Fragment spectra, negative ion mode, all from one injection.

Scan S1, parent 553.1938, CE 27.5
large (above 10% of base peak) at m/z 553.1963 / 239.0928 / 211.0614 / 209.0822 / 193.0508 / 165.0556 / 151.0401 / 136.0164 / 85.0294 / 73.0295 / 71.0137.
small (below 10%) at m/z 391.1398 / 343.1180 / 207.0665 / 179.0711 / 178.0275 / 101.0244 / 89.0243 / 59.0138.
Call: Tentative composition C26H33O13-.
Peak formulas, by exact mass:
m/z 59.0138 C2H3O2-
m/z 71.0137 C3H3O2-
m/z 73.0295 C3H5O2-
m/z 85.0294 C4H5O2-
m/z 89.0243 C3H5O3-
m/z 101.0244 C4H5O3-
m/z 136.0164 C7H4O3-•
m/z 151.0401 C8H7O3-
m/z 165.0556 C9H9O3-
m/z 179.0711 C10H11O3-
m/z 193.0508 C10H9O4-
m/z 207.0665 C11H11O4-
m/z 209.0822 C11H13O4-
m/z 211.0614 C10H11O5-
m/z 239.0928 C12H15O5-
m/z 343.1180 C19H19O6-
m/z 391.1398 C20H23O8-
m/z 553.1963 C26H33O13- precursor

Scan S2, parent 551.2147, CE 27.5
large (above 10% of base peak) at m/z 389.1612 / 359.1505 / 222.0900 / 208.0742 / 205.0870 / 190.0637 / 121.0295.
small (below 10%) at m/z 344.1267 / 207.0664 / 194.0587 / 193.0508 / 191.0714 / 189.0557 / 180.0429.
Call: Tentatively COc1cc(CC2COC(c3cc(OC)c(OC4OC(CO)C(O)C(O)C4O)c(OC)c3)C2CO)ccc1O or a related isomer (C27H36O12, [M-H]-).
Peak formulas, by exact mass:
m/z 121.0295 C7H5O2-
m/z 189.0557 C11H9O3-
m/z 190.0637 C11H10O3-•
m/z 191.0714 C11H11O3-
m/z 193.0508 C10H9O4-
m/z 205.0870 C12H13O3-
m/z 207.0664 C11H11O4-
m/z 208.0742 C11H12O4-•
m/z 222.0900 C12H14O4-•
m/z 359.1505 C20H23O6-
m/z 389.1612 C21H25O7-

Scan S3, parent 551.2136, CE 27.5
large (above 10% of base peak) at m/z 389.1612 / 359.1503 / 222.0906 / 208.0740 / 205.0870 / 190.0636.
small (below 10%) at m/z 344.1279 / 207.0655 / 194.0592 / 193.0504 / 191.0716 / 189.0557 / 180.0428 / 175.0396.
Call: Tentatively COc1cc(CC2COC(c3cc(OC)c(OC4OC(CO)C(O)C(O)C4O)c(OC)c3)C2CO)ccc1O or a related isomer (C27H36O12, [M-H]-).
Peak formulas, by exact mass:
m/z 175.0396 C10H7O3-
m/z 189.0557 C11H9O3-
m/z 190.0636 C11H10O3-•
m/z 191.0716 C11H11O3-
m/z 193.0504 C10H9O4-
m/z 205.0870 C12H13O3-
m/z 207.0655 C11H11O4-
m/z 208.0740 C11H12O4-•
m/z 222.0906 C12H14O4-•
m/z 359.1503 C20H23O6-
m/z 389.1612 C21H25O7-

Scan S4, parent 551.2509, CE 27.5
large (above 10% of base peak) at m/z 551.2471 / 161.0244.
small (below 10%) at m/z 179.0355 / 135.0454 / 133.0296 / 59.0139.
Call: C28H39O11-; most likely C28H40O11 as [M-H]-. No structure assigned. Class: Prenol lipids.
Peak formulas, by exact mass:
m/z 59.0139 C2H3O2-
m/z 133.0296 C8H5O2-
m/z 135.0454 C8H7O2-
m/z 161.0244 C9H5O3-
m/z 179.0355 C9H7O4-
m/z 551.2471 C28H39O11- precursor

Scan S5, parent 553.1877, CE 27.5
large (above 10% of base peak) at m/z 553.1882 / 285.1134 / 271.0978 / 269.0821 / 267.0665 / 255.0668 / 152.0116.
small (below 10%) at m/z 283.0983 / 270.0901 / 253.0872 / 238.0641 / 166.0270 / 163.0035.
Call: C33H29O8-; most likely C33H30O8 as [M-H]-. No structure assigned.
Peak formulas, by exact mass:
m/z 152.0116 C7H4O4-•
m/z 253.0872 C16H13O3-
m/z 255.0668 C15H11O4-
m/z 267.0665 C16H11O4-
m/z 269.0821 C16H13O4-
m/z 271.0978 C16H15O4-
m/z 283.0983 C17H15O4-
m/z 285.1134 C17H17O4-
m/z 553.1882 C33H29O8- precursor
Ranked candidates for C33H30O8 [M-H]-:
COc1cc(O)c(C2CC(c3ccccc3)Oc3c(OC)c(O)cc(OC)c32)c(O)c1C(=O)C=Cc1ccccc1 (0.35)
COc1cc(O)c(C(=O)CCc2ccccc2)c(O)c1Cc1c(O)c(C)c(O)c2c1OC(c1ccccc1)CC2=O (0.08)
not listed (0.57)

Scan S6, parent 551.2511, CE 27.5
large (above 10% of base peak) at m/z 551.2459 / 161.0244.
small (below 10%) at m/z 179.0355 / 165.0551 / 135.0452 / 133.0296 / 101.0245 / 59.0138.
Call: Candidate ion formulas, none certain: C28H39O11-, score 0.53; C29H35N4O7-, score 0.09. Under C28H39O11-: assigned ions: 179.0355 C9H7O4-, 165.0551 C9H9O3-, 161.0244 C9H5O3-, 135.0452 C8H7O2-, 133.0296 C8H5O2-, 101.0245 C4H5O3-, 59.0138 C2H3O2-.

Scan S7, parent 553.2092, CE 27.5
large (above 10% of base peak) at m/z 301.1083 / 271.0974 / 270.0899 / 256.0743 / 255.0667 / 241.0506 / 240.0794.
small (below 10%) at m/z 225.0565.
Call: Candidate ion formulas, none certain: C30H33O10-, score 0.57. Top candidate: [M-H]- of C30H34O10. Under C30H33O10-: main product ions: 301.1083 C17H17O5-, 271.0974 C16H15O4-, 255.0667 C15H11O4-, 241.0506 C14H9O4-, 225.0565 C14H9O3-.

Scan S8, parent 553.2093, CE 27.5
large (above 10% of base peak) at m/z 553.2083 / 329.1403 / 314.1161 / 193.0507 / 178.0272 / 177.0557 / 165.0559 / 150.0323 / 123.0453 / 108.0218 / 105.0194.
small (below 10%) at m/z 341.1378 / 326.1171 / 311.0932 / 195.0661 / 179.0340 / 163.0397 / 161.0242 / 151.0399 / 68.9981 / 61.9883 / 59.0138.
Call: Candidate ion formulas, none certain: C30H33O10-, score 0.53. Under C30H33O10-: fragment formulas: 329.1403 C19H21O5-, 311.0932 C18H15O5-, 195.0661 C10H11O4-, 193.0507 C10H9O4-, 177.0557 C10H9O3-, 165.0559 C9H9O3-, 163.0397 C9H7O3-, 161.0242 C9H5O3-, 151.0399 C8H7O3-, 123.0453 C7H7O2-, 105.0194 C3H5O4-, 68.9981 C3HO2-, 59.0138 C2H3O2-.

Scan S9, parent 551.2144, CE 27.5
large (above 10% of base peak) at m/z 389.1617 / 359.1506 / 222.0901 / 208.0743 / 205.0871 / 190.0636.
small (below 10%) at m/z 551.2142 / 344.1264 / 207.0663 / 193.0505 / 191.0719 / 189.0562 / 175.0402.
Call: Tentatively COc1cc(CC2COC(c3cc(OC)c(OC4OC(CO)C(O)C(O)C4O)c(OC)c3)C2CO)ccc1O or a related isomer (C27H36O12, [M-H]-).
Peak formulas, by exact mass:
m/z 175.0402 C10H7O3-
m/z 189.0562 C11H9O3-
m/z 190.0636 C11H10O3-•
m/z 191.0719 C11H11O3-
m/z 193.0505 C10H9O4-
m/z 205.0871 C12H13O3-
m/z 207.0663 C11H11O4-
m/z 208.0743 C11H12O4-•
m/z 222.0901 C12H14O4-•
m/z 359.1506 C20H23O6-
m/z 389.1617 C21H25O7-
m/z 551.2142 C27H35O12- precursor

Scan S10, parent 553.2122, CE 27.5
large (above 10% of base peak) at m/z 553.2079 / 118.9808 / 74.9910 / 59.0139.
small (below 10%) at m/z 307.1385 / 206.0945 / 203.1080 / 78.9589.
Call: Small ions: 59.0139 C2H3O2-. Candidate ion formulas, none certain: C27H37O10S-, score 0.12; C28H33N4O6S-, score 0.12.

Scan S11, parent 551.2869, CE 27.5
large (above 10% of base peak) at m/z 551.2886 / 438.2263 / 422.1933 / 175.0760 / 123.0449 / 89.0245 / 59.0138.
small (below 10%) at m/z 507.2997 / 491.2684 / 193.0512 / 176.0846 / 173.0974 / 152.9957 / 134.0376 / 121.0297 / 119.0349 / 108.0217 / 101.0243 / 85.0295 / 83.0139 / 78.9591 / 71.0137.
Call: Tentative composition C29H43O10-.
Peak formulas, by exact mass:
m/z 59.0138 C2H3O2-
m/z 71.0137 C3H3O2-
m/z 83.0139 C4H3O2-
m/z 85.0295 C4H5O2-
m/z 89.0245 C3H5O3-
m/z 101.0243 C4H5O3-
m/z 108.0217 C6H4O2-•
m/z 119.0349 C4H7O4-
m/z 121.0297 C7H5O2-
m/z 123.0449 C7H7O2-
m/z 173.0974 C12H13O-
m/z 175.0760 C11H11O2-
m/z 176.0846 C11H12O2-•
m/z 193.0512 C10H9O4-
m/z 422.1933 C22H30O8-•
m/z 438.2263 C23H34O8-•
m/z 551.2886 C29H43O10- precursor
Ranked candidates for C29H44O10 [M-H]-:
Lokundjosid [German], CC1OC(OC2CCC3(C)C4C(O)CC5(C)C(C6=CC(=O)OC6)CCC5(O)C4CCC3(O)C2)C(O)C(O)C1O (0.10)
not listed (0.90)

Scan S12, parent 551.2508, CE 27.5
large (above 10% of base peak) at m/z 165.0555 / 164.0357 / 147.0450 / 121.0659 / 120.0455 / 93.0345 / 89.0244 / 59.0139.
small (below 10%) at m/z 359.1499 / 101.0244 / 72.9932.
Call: Small ions: 121.0659 C8H9O-, 101.0244 C4H5O3-, 93.0345 C6H5O-, 89.0244 C3H5O3-, 72.9932 C2HO3-, 59.0139 C2H3O2-. Possible markers: 93.0345 (phenolate). Candidate ion formulas, none certain: C29H35N4O7-, score 0.16.

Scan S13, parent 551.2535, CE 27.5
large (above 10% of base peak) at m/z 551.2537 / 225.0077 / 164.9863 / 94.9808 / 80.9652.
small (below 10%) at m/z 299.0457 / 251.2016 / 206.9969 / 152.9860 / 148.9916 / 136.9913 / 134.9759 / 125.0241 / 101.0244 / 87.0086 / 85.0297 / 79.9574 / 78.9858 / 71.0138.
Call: Small ions: 101.0244 C4H5O3-, 87.0086 C3H3O3-, 71.0138 C3H3O2-. Candidate ion formulas, none certain: C25H43O11S-, score 0.15.

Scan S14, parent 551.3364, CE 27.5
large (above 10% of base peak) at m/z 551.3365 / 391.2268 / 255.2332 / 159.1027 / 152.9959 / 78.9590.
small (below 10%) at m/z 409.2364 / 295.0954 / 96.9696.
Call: A weak lead: PA 24:0;O, C27H53O9P, [M-H]-.
Peak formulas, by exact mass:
m/z 78.9590 O3P-
m/z 96.9696 H2O4P-
m/z 152.9959 C3H6O5P-
m/z 159.1027 C8H15O3-
m/z 255.2332 C16H31O2-
m/z 295.0954 C11H20O7P-
m/z 391.2268 C19H36O6P-
m/z 409.2364 C19H38O7P-
m/z 551.3365 C27H52O9P- precursor

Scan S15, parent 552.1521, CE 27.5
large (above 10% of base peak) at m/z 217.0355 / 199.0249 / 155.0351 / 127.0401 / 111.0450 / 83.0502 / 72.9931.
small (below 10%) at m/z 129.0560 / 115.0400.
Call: Candidate ion formulas, none certain: C28H26NO11-, score 0.72. Top candidate: [M-H]- of C28H27NO11. Under C28H26NO11-: fragments: 217.0355 C8H9O7-, 199.0249 C8H7O6-, 155.0351 C7H7O4-, 129.0560 C6H9O3-, 127.0401 C6H7O3-, 115.0400 C5H7O3-, 111.0450 C6H7O2-, 83.0502 C5H7O-, 72.9931 C2HO3-.

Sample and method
Source given for the study: Coptis chinensis
MS platform: Q Exactive
Project: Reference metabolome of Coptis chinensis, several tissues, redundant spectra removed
